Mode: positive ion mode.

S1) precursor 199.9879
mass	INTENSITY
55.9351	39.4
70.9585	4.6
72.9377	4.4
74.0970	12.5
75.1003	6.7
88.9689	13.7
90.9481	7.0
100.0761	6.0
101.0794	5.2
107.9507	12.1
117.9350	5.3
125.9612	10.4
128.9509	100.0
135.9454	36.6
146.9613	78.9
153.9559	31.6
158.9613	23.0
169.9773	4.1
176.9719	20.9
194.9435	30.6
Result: Likely inorganic or metal-containing ion. Observed at 245 s.

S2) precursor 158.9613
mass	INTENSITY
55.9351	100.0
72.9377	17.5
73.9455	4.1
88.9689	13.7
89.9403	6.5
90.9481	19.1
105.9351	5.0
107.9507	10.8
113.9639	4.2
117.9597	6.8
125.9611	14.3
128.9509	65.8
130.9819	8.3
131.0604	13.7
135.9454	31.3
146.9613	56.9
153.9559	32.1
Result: Likely inorganic or metal-containing ion. Observed at 246 s.

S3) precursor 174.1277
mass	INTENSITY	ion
55.9351	1.1
57.0705	1.4	C4H9+
58.0658	0.9	C3H8N+
83.0497	1.3
90.9481	1.2
106.0654	0.9	C7H8N+ loss of C5H8
118.0653	7.7	C8H8N+ loss of C4H8
128.9509	1.2
130.9666	1.2
131.0731	0.9
132.0808	22.2	C9H10N+ loss of C3H6
144.0807	2.8	C10H10N+ loss of C2H6
145.0761	1.0
145.0886	6.1	C10H11N+•
146.0601	2.1
146.0794	6.0
146.0964	1.2	C10H12N+ loss of C2H4
146.9613	1.9
147.0635	1.1
147.9647	1.3
148.9770	2.5
158.0964	2.5	C11H12N+ loss of CH4
159.1042	6.2	C11H13N+•
169.0346	1.9
174.1277	100.0	C12H16N+ precursor
Result: Likely 2,2,4-Trimethyl-1,2-dihydroquinoline, CC1=CC(C)(C)Nc2ccccc21 (C12H15N, [M+H]+). Observed at 247 s.
Ranked candidates for C12H15N [M+H]+: 2,2,4-Trimethyl-1,2-dihydroquinoline, CC1=CC(C)(C)Nc2ccccc21: 87%; something else: 13%

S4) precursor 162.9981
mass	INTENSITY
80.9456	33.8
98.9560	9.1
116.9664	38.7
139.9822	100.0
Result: Likely inorganic or metal-containing ion. Observed at 248 s.

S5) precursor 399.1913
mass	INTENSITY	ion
57.0706	10.9	C4H9+
71.0861	8.6	C5H11+
100.0206	7.2
102.9906	7.1
104.1169	7.0
118.1539	6.7
120.0810	20.2	C8H10N+
132.0338	6.9
132.9783	6.2
133.0043	6.5
144.0808	17.2	C10H10N+
148.0757	11.2	C9H10NO+
159.0539	6.9
159.0915	6.5	C10H11N2+
163.8481	6.7
181.8667	7.1
190.0863	7.0	C11H12NO2+
220.0968	100.0	C12H14NO3+
229.0973	7.5	C13H13N2O2+
255.1125	9.9	C15H15N2O2+
261.9532	6.5
269.2743	6.2
283.1073	9.6	C16H15N2O3+
303.3283	24.8
365.1285	7.5
368.9303	6.1
373.8894	6.0
377.8220	6.5
399.1913	22.8	C22H27N2O5+ precursor
Result: Likely formula C22H26N2O5 ([M+H]+, ion C22H27N2O5+). Observed at 251 s.
Ranked candidates for C22H26N2O5 [M+H]+: COc1ccccc1CC(CC1c2c(cc3c(c2OC)OCO3)CCN1C)=NO: 7%; COc1cccc(CC(CC2c3c(cc4c(c3OC)OCO4)CCN2C)=NO)c1: 4%; COc1cccc(C=C(CC2c3c(cc4c(c3OC)OCO4)CCN2C)NO)c1: 3%; COc1ccc(C=C(CC2c3c(cc4c(c3OC)OCO4)CCN2C)NO)cc1: 3%; something else: 83%

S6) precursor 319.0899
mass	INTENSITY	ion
156.0631	100.0	C5H11NNaO3+
186.0162	86.7	C8H5NNaO3+
220.0287	7.2
220.0324	17.3
220.0350	4.7
291.0950	7.6	C12H16N2NaO5+ loss of CO
303.3255	4.8
303.3303	5.3
319.0898	24.6	C13H16N2NaO6+ precursor
Result: Likely COC(=O)C(NC(=O)c1cccc(NC=O)c1O)C(C)O (C13H16N2O6, [M+Na]+). Another ion of the same compound would help confirm this. Observed at 251 s.

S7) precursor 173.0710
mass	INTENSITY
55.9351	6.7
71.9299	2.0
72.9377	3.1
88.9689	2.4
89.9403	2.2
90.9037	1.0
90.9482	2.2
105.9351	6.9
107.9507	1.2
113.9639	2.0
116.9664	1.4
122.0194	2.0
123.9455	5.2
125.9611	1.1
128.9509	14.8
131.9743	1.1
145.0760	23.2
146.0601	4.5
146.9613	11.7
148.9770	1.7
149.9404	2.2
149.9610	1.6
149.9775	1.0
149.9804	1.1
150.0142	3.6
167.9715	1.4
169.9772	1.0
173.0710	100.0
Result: Ion formula probably C10H9N2O+. This spectrum alone may not be enough to confirm it. Observed at 252 s.

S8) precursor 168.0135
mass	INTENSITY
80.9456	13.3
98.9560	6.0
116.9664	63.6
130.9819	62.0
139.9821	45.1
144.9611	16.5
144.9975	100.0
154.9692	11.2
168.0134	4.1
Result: Likely inorganic or metal-containing ion. Observed at 258 s.

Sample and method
Acquired on: Q Exactive HF
Preparation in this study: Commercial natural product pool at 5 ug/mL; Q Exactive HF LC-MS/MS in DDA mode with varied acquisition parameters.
Run details: method: DDA, MS2 resolution 120K; material: commercial natural products pool; dose: 5 ug/mL
Dataset: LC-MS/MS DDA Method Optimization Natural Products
